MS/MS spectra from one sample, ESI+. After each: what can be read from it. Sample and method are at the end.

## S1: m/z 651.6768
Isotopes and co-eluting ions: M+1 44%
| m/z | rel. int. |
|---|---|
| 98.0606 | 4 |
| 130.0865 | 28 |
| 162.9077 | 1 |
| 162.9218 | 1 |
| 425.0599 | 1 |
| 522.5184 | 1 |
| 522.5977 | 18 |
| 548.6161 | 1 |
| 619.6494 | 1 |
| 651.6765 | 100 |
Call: By mass alone: 130.0865 C6H12NO2+, 98.0606 C5H8NO+. No formula scored well. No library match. RT = 11.3 min Collision energy 25.

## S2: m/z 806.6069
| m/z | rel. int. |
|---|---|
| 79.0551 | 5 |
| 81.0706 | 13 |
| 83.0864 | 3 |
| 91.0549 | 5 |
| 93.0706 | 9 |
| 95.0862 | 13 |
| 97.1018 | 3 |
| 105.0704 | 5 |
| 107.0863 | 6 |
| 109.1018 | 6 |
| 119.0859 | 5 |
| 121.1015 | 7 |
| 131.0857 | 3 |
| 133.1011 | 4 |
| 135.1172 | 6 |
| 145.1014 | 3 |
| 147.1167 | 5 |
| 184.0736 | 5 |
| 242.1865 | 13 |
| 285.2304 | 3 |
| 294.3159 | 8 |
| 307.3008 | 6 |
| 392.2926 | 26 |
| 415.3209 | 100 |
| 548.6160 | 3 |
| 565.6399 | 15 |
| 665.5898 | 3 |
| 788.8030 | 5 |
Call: Ion formula C47H85NO7P+; adduct and structure open. The spectrum may be mixed. RT = 11.3 min Collision energy 25.

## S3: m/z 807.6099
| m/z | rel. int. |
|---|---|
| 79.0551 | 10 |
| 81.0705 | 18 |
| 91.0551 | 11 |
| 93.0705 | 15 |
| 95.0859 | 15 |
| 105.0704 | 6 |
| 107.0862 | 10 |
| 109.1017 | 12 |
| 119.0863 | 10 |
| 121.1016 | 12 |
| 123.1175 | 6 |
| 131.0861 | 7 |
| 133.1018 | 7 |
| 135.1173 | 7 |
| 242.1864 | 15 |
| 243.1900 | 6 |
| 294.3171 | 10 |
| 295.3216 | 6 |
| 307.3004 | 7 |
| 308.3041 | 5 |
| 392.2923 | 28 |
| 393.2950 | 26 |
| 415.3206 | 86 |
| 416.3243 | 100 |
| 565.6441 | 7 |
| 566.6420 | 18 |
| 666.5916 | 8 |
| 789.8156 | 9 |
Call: Ion formula C47H85NO7P+; adduct and structure open. The selected precursor is its M+1 isotope peak. The spectrum may be mixed. RT = 11.3 min Collision energy 25.

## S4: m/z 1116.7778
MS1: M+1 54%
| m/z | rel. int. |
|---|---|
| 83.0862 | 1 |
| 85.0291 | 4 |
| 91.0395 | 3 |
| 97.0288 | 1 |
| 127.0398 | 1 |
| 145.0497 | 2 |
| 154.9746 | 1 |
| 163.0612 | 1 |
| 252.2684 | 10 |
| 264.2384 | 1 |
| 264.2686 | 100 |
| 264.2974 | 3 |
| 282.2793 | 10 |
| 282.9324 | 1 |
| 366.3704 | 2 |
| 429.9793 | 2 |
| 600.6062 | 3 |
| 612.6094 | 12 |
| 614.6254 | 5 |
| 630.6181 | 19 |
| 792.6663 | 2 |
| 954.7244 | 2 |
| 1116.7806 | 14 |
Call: Ion formula probably C60H110NO17+. RT = 11.3 min Collision energy 25.

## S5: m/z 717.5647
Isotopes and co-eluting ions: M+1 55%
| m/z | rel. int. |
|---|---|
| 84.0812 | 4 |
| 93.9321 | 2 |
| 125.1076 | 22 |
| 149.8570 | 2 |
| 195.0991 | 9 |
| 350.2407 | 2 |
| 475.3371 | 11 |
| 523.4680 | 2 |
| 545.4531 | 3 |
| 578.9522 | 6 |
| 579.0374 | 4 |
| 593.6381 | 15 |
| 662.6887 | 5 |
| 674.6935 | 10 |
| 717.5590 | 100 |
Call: By mass alone: 125.1076 C7H13N2+, 84.0812 C5H10N+. Commonly read as 84.0812 (lysine or pipecolate immonium), though other structures fit. No formula scored well. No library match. RT = 11.3 min Collision energy 25.

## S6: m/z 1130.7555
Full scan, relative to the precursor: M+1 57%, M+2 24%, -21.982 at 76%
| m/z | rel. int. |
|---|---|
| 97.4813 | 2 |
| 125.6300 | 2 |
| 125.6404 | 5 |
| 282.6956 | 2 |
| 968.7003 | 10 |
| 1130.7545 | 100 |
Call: Ion formula probably C58H109NNaO18+. RT = 11.3 min Collision energy 25.

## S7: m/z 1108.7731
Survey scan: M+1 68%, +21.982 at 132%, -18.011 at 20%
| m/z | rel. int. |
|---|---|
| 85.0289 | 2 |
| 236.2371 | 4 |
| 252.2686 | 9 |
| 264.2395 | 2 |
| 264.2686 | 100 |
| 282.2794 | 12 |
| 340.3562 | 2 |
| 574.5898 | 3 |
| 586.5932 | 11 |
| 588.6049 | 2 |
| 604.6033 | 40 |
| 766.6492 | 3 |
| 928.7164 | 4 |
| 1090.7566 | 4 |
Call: Ion formula C58H110NO18+; adduct and structure open. RT = 11.3 min Collision energy 25.

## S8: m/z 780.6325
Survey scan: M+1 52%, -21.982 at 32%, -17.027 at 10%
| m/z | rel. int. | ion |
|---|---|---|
| 184.0740 | 1 |  |
| 195.1629 | 1 |  |
| 389.3055 | 3 | C23H42NaO3+ |
| 392.2917 | 1 |  |
| 780.6326 | 100 | C44H87NNaO8+ (precursor) |
Call: Likely the lipid HexCer 38:0;O2 (C44H87NO8, [M+Na]+). This ion alone may not settle the call. RT = 11.3 min Collision energy 25.

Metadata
Acquired on: Thermo Q Exactive Orbitrap
Run type: pooled QC
Method: positive ion mode
Run details: sample source: Renal cancer cells (RCC4) Factor Value[Ion; material: Renal cancer cells (RCC4); chromatography: Reversed phase; ACQUITY UPLC CSH C18 (150 x 2.1mm,1.7um)
Dataset: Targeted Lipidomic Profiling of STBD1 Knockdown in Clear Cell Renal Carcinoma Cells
